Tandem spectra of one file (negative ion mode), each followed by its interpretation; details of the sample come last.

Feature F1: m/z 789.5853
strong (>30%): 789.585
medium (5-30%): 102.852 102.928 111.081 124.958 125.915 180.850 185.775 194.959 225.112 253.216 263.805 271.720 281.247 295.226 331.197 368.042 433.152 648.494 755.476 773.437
Ion formula probably C47H81O9-. A better scan would help confirm this. Elutes at 5.2 min. Collision energy 35.

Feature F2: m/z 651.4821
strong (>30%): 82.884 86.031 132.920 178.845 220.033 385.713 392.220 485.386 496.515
Ion formula C38H67O8-; adduct and structure open. A better scan would help confirm this. Much of the strong signal is not assigned to this ion. Elutes at 5.2 min. Collision energy 35.

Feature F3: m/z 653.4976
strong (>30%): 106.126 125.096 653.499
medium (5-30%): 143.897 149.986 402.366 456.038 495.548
Ion formula probably C38H69O8-. A better scan would help confirm this. Estimated probability 0.83. Elutes at 5.2 min. Collision energy 35.
Annotated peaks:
- 125.096 C8H13O-
- 653.499 C38H69O8- (precursor)

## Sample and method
Organism: Homo sapiens
Instrument: Obitrap ID-X Tribrid
Decomposition stage: Fresh
Clinical group: deceased body donor
Material: tibial bone
Method: HILIC, negative ESI, metabolomics
Time: 2-10 days (fresh, pre-placement)
Data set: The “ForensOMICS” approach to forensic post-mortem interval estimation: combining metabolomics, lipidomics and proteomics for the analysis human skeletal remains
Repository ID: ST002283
